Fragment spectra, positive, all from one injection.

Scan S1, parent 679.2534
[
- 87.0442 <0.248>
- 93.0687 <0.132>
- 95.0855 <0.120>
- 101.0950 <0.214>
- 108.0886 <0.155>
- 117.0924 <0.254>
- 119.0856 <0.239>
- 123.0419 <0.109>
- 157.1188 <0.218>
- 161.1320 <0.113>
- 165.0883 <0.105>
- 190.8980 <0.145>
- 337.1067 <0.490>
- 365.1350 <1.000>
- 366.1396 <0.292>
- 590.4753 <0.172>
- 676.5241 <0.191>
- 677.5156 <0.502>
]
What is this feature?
Small ions: 161.1320 C12H17+, 119.0856 C9H11+, 95.0855 C7H11+, 87.0442 C4H7O2+. RT 9.3 min.

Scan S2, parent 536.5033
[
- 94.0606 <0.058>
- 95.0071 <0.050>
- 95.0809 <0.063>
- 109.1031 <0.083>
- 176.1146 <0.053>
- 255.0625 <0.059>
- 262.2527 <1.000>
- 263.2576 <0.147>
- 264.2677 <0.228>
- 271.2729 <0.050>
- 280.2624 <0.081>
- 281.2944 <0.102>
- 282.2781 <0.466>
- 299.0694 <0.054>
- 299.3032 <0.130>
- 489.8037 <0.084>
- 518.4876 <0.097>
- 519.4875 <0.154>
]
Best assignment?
Ion C34H66NO3+, likely [M+H]+ of C34H65NO3; structure open. Class: Sphingolipids. Estimated probability 0.98. RT 9.3 min.
Peak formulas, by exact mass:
  m/z 282.2781 C18H36NO+
  m/z 280.2624 C18H34NO+
  m/z 264.2677 C18H34N+
  m/z 262.2527 C18H32N+

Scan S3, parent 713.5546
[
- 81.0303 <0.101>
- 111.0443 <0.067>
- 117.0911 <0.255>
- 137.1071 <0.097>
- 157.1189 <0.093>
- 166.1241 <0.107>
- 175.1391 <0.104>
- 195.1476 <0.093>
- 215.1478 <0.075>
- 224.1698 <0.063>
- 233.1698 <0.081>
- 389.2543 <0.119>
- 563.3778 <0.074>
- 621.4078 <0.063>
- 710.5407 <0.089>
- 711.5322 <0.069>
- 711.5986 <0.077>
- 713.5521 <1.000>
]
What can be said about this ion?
Small ions: 137.1071 C8H13N2+, 117.0911 C6H13O2+, 111.0443 C6H7O2+. RT 9.4 min.

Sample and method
Sample origin: Homo sapiens
Instrument: maXis
Study design: Longitudinal fecal metabolomics of human infant stool samples collected at about months of age. The design is observational, with sample groups such as delivery mode (C-section or vaginal) and recent antibiotic use.
Extract: 90% EtOH
Material: stool
Clinical group: born by C-section
Treatment: antibiotic use within <1 month
Data set: CMI - UVA Fecal Metabolomics Longitudinal Dataset
